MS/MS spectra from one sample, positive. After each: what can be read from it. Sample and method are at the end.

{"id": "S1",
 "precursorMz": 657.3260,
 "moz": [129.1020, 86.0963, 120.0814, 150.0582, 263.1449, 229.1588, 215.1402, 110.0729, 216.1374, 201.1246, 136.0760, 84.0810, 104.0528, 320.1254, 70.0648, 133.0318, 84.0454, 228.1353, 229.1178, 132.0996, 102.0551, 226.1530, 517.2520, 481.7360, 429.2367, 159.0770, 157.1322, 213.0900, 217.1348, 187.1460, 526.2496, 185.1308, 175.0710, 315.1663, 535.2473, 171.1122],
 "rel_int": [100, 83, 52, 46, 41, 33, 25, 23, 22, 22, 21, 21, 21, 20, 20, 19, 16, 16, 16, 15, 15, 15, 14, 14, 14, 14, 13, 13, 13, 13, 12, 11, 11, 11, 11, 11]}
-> Fragments with one fitting formula: 102.0551 C4H8NO2+, 86.0963 C5H12N+, 84.0810 C5H10N+, 84.0454 C4H6NO+, 70.0648 C4H8N+. Commonly read as 86.0963 (leucine or isoleucine immonium), 84.0810 (lysine or pipecolate immonium), 84.0454 (glutamate or glutamine fragment), though other structures fit. RT = 269 s

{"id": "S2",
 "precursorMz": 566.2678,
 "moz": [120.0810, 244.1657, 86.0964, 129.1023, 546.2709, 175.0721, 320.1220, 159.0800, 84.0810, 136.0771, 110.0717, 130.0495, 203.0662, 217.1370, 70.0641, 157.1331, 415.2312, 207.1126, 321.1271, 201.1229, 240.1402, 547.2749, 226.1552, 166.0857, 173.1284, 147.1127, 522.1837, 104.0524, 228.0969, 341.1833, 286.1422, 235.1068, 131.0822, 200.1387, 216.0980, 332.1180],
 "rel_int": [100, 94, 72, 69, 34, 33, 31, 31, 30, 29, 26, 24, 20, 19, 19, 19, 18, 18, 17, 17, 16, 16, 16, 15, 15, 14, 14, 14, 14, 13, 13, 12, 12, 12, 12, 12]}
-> Fragments with one fitting formula: 86.0964 C5H12N+, 84.0810 C5H10N+, 70.0641 C4H8N+. Commonly read as 86.0964 (leucine or isoleucine immonium), 84.0810 (lysine or pipecolate immonium), 70.0641 (proline immonium), though other structures fit. RT = 272 s

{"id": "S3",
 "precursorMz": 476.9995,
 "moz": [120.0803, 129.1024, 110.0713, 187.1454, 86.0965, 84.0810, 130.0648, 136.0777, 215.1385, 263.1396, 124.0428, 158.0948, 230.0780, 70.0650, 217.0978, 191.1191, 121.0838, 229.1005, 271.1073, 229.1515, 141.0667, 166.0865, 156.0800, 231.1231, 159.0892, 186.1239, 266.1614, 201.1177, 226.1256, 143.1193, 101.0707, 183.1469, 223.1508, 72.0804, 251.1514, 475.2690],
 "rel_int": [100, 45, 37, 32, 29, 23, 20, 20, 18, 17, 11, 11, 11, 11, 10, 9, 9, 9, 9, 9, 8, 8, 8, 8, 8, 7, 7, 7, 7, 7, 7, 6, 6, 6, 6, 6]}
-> Fragments with one fitting formula: 143.1193 C7H15N2O+, 101.0707 C4H9N2O+, 86.0965 C5H12N+, 84.0810 C5H10N+, 72.0804 C4H10N+, 70.0650 C4H8N+. Commonly read as 86.0965 (leucine or isoleucine immonium), 84.0810 (lysine or pipecolate immonium), though other structures fit. RT = 272 s

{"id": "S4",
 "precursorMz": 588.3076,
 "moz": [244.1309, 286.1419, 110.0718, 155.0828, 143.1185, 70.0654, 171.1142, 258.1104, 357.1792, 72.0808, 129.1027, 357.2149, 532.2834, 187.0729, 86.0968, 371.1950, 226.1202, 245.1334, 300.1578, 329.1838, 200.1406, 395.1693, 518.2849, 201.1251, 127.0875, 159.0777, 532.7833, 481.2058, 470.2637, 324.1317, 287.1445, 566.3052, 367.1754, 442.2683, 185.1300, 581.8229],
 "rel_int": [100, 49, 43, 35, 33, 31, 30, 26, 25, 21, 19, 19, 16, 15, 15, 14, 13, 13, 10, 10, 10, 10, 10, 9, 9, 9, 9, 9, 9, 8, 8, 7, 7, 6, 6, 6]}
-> Fragments with one fitting formula: 86.0968 C5H12N+, 72.0808 C4H10N+, 70.0654 C4H8N+. Commonly read as 70.0654 (proline immonium), though other structures fit. RT = 260 s

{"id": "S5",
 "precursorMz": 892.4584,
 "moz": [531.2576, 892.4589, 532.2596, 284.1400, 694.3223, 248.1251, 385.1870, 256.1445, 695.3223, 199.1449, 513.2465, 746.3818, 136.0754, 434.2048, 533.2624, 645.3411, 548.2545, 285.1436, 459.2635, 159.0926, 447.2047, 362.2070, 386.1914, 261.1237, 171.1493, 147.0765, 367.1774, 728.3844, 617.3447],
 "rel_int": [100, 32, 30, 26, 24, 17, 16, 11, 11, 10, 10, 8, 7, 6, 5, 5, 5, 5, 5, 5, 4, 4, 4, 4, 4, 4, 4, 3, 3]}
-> [M+H]+ of C44H61N9O11; probably CC(C)C(N)C(=O)NC(C(=O)NC(Cc1ccc(O)cc1)C(=O)N1CCCC1C(=O)NC(Cc1c[nH]c2ccccc12)C(=O)NC(C(=O)NC(CCC(N)=O)C(=O)O)C(C)O)C(C)C or a near isomer. Likely class: Polypeptides. Confidence 0.77. RT = 270 s.
Peaks:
  892.4589 C44H62N9O11+ precursor
  199.1449 C10H19N2O2+
  159.0926 C10H11N2+
  136.0754 C8H10NO+
Structure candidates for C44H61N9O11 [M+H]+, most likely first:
  0.77 CC(C)C(N)C(=O)NC(C(=O)NC(Cc1ccc(O)cc1)C(=O)N1CCCC1C(=O)NC(Cc1c[nH]c2ccccc12)C(=O)NC(C(=O)NC(CCC(N)=O)C(=O)O)C(C)O)C(C)C
  0.23 other

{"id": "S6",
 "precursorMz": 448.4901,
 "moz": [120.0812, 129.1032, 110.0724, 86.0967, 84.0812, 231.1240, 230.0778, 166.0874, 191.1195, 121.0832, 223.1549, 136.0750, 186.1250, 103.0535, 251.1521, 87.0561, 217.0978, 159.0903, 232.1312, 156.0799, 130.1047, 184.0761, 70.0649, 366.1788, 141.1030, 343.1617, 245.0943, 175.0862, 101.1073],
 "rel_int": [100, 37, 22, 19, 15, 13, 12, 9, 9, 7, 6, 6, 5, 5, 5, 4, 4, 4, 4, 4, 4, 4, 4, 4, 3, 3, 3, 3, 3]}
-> Fragments with one fitting formula: 86.0967 C5H12N+, 84.0812 C5H10N+. Commonly read as 84.0812 (lysine or pipecolate immonium), though other structures fit. RT = 265 s

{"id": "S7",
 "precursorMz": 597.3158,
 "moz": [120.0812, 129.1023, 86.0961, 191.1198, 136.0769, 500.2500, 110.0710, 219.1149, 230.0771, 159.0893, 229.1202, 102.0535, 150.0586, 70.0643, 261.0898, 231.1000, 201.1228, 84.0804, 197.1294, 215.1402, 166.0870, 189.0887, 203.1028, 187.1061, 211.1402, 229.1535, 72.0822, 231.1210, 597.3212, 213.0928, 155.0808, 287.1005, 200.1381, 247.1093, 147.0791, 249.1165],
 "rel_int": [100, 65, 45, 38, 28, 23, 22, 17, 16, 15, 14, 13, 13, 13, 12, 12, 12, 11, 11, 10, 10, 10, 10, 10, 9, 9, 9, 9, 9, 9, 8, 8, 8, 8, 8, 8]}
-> Fragments with one fitting formula: 102.0535 C4H8NO2+, 86.0961 C5H12N+, 84.0804 C5H10N+, 72.0822 C4H10N+, 70.0643 C4H8N+. Commonly read as 86.0961 (leucine or isoleucine immonium), though other structures fit. RT = 266 s

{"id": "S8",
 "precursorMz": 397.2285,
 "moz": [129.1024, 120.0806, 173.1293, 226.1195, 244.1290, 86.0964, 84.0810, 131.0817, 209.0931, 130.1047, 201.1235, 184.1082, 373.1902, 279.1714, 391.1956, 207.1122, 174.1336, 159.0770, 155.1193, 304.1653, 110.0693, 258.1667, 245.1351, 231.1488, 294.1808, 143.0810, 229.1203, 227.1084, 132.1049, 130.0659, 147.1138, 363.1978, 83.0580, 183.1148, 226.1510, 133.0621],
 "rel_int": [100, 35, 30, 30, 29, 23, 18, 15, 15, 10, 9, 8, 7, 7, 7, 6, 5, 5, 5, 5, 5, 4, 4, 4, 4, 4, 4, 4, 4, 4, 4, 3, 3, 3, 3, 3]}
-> Fragments with one fitting formula: 155.1193 C8H15N2O+, 86.0964 C5H12N+, 84.0810 C5H10N+. Commonly read as 86.0964 (leucine or isoleucine immonium), 84.0810 (lysine or pipecolate immonium), though other structures fit. Candidate ion formulas, none certain: C19H30N6NaO2+ (89% of fragment height). RT = 268 s

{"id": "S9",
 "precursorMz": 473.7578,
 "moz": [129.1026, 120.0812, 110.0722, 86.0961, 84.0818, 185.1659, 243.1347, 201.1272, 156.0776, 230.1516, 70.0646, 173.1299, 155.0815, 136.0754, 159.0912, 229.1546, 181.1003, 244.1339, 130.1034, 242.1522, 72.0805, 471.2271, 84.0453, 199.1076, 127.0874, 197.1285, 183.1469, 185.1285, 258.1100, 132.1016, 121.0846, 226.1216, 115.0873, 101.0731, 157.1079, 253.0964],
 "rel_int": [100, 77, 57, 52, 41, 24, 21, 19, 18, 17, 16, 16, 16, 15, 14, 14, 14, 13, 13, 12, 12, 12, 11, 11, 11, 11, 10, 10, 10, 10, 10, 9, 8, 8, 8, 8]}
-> Fragments with one fitting formula: 115.0873 C5H11N2O+, 86.0961 C5H12N+, 84.0818 C5H10N+, 84.0453 C4H6NO+, 72.0805 C4H10N+, 70.0646 C4H8N+. Commonly read as 86.0961 (leucine or isoleucine immonium), 84.0818 (lysine or pipecolate immonium), 70.0646 (proline immonium), though other structures fit. RT = 261 s

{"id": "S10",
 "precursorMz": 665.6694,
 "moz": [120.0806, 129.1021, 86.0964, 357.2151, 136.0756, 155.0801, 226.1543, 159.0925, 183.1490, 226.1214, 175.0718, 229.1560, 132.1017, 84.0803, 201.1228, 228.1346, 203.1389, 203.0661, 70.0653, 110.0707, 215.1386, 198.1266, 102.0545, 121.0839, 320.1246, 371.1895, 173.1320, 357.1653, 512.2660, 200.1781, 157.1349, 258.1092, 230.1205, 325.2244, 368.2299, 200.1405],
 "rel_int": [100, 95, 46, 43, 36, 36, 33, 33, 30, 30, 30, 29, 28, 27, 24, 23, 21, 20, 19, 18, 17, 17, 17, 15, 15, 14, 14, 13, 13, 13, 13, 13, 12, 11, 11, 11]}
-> Fragments with one fitting formula: 157.1349 C8H17N2O+, 102.0545 C4H8NO2+, 86.0964 C5H12N+, 84.0803 C5H10N+, 70.0653 C4H8N+. Commonly read as 86.0964 (leucine or isoleucine immonium), 84.0803 (lysine or pipecolate immonium), 70.0653 (proline immonium), though other structures fit. RT = 272 s

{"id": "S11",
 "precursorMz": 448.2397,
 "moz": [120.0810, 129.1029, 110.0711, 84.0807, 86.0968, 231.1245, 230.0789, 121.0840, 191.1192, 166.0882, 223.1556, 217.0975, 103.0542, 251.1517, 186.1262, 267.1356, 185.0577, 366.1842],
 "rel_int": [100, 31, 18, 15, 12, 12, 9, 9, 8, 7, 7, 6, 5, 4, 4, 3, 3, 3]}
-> Fragments with one fitting formula: 86.0968 C5H12N+, 84.0807 C5H10N+. RT = 263 s

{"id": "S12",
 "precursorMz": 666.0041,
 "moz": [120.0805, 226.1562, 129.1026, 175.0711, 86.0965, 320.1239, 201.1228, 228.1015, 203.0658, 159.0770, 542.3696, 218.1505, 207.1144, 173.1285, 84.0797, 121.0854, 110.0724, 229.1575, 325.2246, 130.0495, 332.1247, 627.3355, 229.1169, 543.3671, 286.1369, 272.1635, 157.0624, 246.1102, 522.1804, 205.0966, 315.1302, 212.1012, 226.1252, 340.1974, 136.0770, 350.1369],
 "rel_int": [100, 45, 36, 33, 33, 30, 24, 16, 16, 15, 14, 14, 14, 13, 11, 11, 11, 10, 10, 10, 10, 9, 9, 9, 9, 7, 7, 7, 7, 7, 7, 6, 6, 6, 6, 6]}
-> Fragments with one fitting formula: 86.0965 C5H12N+, 84.0797 C5H10N+. Commonly read as 86.0965 (leucine or isoleucine immonium), though other structures fit. RT = 269 s

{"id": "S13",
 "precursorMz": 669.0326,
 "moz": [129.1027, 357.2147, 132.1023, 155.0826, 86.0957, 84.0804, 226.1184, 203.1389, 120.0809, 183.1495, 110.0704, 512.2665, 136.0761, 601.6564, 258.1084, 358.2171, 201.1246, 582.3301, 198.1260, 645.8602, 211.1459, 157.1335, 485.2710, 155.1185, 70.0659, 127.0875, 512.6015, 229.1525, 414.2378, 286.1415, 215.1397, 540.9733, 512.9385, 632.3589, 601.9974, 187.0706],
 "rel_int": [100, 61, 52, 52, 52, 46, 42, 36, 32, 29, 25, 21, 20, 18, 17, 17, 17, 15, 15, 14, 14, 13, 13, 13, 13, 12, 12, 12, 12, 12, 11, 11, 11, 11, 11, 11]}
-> Fragments with one fitting formula: 86.0957 C5H12N+, 84.0804 C5H10N+, 70.0659 C4H8N+. Commonly read as 86.0957 (leucine or isoleucine immonium), 84.0804 (lysine or pipecolate immonium), though other structures fit. RT = 273 s

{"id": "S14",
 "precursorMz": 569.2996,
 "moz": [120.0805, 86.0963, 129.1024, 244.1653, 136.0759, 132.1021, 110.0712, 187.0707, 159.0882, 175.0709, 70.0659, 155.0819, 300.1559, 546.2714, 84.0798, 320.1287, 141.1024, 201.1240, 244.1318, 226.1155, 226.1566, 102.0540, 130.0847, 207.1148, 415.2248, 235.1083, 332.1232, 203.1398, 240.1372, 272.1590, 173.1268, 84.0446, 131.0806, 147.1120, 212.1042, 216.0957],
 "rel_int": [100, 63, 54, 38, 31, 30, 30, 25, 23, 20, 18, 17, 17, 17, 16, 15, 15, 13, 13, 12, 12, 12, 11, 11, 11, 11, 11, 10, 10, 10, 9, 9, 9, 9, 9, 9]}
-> Fragments with one fitting formula: 102.0540 C4H8NO2+, 86.0963 C5H12N+, 84.0798 C5H10N+, 70.0659 C4H8N+. Commonly read as 86.0963 (leucine or isoleucine immonium), 84.0798 (lysine or pipecolate immonium), 70.0659 (proline immonium), though other structures fit. RT = 270 s

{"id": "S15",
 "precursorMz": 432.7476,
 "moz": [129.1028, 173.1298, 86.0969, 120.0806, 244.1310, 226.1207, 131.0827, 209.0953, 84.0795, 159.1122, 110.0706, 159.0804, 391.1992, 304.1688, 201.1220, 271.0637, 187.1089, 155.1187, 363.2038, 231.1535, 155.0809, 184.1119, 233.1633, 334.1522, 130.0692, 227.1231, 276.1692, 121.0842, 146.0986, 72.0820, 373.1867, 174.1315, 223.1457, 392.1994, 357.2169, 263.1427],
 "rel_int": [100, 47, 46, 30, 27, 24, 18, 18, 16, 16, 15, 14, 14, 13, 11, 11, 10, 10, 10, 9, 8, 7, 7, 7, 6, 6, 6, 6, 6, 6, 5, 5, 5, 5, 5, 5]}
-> Fragments with one fitting formula: 86.0969 C5H12N+, 84.0795 C5H10N+, 72.0820 C4H10N+. Commonly read as 86.0969 (leucine or isoleucine immonium), 84.0795 (lysine or pipecolate immonium), though other structures fit. RT = 264 s

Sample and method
Species: Rattus norvegicus
Mass spectrometer: impact
Study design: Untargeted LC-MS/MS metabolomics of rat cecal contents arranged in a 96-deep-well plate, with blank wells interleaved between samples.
Sample metadata: method: C18 reversed-phase UHPLC, positive mode, Bruker maXis Impact; material: cecal content
Keywords: GNPS, Metabolomics
